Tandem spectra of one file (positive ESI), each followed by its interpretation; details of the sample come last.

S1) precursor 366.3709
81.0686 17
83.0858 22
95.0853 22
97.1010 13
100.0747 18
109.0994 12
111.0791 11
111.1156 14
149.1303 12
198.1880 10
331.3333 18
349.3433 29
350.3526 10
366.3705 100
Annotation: C24H48NO+; most likely C24H47NO as [M+H]+. No structure assigned. Class: Fatty Acyls. This scan alone may not settle the call. (p = 0.87). Observed at 8.4 min.
Peaks:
m/z 81.0686 C6H9+
m/z 83.0858 C6H11+
m/z 95.0853 C7H11+
m/z 97.1010 C7H13+
m/z 100.0747 C5H10NO+
m/z 111.0791 C7H11O+
m/z 111.1156 C8H15+
m/z 331.3333 C24H43+ (H2O + NH3 lost)
m/z 349.3433 C24H45O+ (NH3 lost)
m/z 366.3705 C24H48NO+ (precursor)

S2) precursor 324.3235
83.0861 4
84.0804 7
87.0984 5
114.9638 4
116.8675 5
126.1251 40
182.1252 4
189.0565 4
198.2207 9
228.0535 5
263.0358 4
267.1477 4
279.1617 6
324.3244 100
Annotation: No annotation. Observed at 8.4 min.

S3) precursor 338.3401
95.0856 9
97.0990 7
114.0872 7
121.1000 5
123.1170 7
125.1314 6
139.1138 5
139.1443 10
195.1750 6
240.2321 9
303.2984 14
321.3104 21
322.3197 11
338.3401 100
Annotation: Tentative composition C22H44NO+. Observed at 8.5 min.

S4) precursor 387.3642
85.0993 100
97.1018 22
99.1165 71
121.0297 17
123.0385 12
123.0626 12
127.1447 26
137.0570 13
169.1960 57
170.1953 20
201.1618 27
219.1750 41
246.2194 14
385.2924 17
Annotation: Not annotated. Observed at 8.6 min.

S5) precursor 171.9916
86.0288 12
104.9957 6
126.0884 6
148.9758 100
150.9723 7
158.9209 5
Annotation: Reads as inorganic or metal-containing ion. (p = 0.80). Observed at 8.6 min.

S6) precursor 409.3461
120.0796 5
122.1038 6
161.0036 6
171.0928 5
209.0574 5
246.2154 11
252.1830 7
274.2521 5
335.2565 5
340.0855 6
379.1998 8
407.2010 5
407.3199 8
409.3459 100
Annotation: Not annotated. Observed at 8.7 min.

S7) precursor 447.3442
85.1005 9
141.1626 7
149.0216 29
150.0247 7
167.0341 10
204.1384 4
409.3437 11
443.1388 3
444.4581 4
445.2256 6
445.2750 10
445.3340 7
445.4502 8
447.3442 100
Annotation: No annotation. Observed at 8.7 min.

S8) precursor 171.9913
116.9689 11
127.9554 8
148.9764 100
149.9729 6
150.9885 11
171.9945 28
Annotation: Reads as inorganic or metal-containing ion. This scan alone may not settle the call. (p = 0.78). Observed at 8.7 min.

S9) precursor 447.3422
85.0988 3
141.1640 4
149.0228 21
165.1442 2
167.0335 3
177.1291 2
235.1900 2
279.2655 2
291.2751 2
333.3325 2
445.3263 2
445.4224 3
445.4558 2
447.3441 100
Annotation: Unknown. Observed at 8.7 min.

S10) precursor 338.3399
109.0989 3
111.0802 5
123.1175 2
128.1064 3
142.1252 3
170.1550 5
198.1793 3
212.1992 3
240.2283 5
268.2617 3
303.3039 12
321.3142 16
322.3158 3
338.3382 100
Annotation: Tentative composition C22H44NO+. Observed at 8.8 min.

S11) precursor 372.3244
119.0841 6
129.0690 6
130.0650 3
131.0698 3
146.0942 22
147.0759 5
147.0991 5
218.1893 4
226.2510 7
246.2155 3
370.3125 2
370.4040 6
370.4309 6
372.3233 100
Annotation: Not annotated. Observed at 8.8 min.

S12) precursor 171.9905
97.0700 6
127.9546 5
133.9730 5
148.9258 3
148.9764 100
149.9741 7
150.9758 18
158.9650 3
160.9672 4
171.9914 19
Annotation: Reads as inorganic or metal-containing ion. (p = 0.80). Observed at 9.0 min.

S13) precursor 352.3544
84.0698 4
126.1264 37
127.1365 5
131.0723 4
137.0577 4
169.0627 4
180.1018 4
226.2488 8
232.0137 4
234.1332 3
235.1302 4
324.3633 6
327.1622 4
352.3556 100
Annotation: No annotation. Observed at 9.1 min.

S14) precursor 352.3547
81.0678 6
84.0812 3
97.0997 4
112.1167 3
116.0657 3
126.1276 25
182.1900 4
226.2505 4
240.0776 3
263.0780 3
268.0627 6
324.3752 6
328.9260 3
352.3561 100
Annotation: Unknown. Observed at 9.1 min.

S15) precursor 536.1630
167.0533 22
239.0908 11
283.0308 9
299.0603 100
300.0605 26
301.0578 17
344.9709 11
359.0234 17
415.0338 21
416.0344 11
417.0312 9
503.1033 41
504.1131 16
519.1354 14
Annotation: Reads as siloxane background ion. (p = 0.95). Observed at 9.3 min.

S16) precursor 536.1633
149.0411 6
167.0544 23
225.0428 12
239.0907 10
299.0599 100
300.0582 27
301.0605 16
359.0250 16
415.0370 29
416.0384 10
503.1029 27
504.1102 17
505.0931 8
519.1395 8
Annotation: Reads as siloxane background ion. (p = 0.95). Observed at 9.3 min.

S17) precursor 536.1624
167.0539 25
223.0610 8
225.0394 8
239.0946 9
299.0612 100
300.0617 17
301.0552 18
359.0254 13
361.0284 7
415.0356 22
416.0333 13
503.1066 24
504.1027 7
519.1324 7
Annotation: Reads as siloxane background ion. (p = 0.95). Observed at 9.3 min.

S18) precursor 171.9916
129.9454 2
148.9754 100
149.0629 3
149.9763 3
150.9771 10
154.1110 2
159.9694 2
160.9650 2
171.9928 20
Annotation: Reads as inorganic or metal-containing ion. (p = 0.80). Observed at 9.6 min.

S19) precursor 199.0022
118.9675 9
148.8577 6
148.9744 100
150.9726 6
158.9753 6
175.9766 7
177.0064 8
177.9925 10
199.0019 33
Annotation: Reads as inorganic or metal-containing ion. (p = 0.80). Observed at 9.7 min.

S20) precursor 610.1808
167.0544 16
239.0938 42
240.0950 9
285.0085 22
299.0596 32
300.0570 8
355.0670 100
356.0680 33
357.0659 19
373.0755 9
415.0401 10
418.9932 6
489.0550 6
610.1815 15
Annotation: Reads as siloxane background ion. (p = 0.95). Observed at 9.7 min.

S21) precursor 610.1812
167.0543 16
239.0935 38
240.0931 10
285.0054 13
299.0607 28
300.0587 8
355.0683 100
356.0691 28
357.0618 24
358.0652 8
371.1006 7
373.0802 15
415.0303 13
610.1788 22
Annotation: Reads as siloxane background ion. (p = 0.95). Observed at 9.8 min.

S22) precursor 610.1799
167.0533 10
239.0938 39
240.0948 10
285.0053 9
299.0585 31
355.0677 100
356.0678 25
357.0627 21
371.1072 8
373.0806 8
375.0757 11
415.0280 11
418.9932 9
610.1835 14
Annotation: Reads as siloxane background ion. (p = 0.95). Observed at 9.8 min.

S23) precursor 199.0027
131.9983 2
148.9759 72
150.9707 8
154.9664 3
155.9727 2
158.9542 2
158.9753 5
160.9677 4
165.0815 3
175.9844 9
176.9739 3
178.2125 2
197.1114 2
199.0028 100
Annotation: Reads as inorganic or metal-containing ion. (p = 0.80). Observed at 9.8 min.

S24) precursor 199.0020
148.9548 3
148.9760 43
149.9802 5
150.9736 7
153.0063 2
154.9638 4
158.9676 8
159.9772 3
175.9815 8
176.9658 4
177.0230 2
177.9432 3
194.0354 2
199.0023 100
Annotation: Reads as inorganic or metal-containing ion. (p = 0.80). Observed at 9.8 min.

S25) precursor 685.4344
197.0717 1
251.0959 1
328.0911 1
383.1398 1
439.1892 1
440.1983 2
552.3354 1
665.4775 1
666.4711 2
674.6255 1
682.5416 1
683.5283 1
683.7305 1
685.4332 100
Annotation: Tentative composition C42H63NaO4P+. This ion alone may not settle the call. Observed at 9.9 min.

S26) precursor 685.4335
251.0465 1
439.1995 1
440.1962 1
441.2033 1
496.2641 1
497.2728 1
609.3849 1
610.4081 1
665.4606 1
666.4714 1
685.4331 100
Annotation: Tentative composition C42H63NaO4P+. Observed at 9.9 min.

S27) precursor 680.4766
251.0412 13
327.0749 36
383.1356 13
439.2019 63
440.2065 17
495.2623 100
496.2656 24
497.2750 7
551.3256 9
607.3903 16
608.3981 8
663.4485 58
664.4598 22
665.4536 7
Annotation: Likely Tris(2,4-di-tert-butylphenyl)phosphate, CC(C)(C)c1ccc(OP(=O)(Oc2ccc(C(C)(C)C)cc2C(C)(C)C)Oc2ccc(C(C)(C)C)cc2C(C)(C)C)c(C(C)(C)C)c1 (C42H63O4P, [M+NH4]+). Class: Organic phosphoric acids and derivatives. (p = 0.82). Observed at 9.9 min.
Peaks:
m/z 327.0749 C18H16O4P+
m/z 439.2019 C26H32O4P+
m/z 495.2623 C30H40O4P+
m/z 551.3256 C34H48O4P+
m/z 607.3903 C38H56O4P+ (C4H11N lost)
m/z 663.4485 C42H64O4P+ (NH3 lost)
m/z 664.4598 C42H65O4P+•
Candidates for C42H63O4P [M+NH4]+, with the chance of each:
Tris(2,4-di-tert-butylphenyl)phosphate, CC(C)(C)c1ccc(OP(=O)(Oc2ccc(C(C)(C)C)cc2C(C)(C)C)Oc2ccc(C(C)(C)C)cc2C(C)(C)C)c(C(C)(C)C)c1, p=82%
other, p=18%

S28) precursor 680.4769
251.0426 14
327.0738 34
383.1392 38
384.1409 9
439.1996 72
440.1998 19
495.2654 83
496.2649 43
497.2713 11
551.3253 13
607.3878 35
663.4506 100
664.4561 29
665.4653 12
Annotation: Likely Tris(2,4-di-tert-butylphenyl)phosphate, CC(C)(C)c1ccc(OP(=O)(Oc2ccc(C(C)(C)C)cc2C(C)(C)C)Oc2ccc(C(C)(C)C)cc2C(C)(C)C)c(C(C)(C)C)c1 (C42H63O4P, [M+NH4]+). Class: Organic phosphoric acids and derivatives. (p = 0.82). Observed at 9.9 min.
Peaks:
m/z 383.1392 C22H24O4P+
m/z 439.1996 C26H32O4P+
m/z 440.1998 C25H31NO4P+
m/z 495.2654 C30H40O4P+
m/z 551.3253 C34H48O4P+
m/z 607.3878 C38H56O4P+ (C4H11N lost)
m/z 663.4506 C42H64O4P+ (NH3 lost)
Candidates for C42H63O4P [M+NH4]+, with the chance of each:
Tris(2,4-di-tert-butylphenyl)phosphate, CC(C)(C)c1ccc(OP(=O)(Oc2ccc(C(C)(C)C)cc2C(C)(C)C)Oc2ccc(C(C)(C)C)cc2C(C)(C)C)c(C(C)(C)C)c1, p=82%
other, p=18%

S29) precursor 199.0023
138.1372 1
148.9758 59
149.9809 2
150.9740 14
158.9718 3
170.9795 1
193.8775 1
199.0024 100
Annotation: Reads as inorganic or metal-containing ion. (p = 0.80). Observed at 10.0 min.

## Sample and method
Acquired on: maXis
Run type: blank
Method: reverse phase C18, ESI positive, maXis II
Data set: twin study
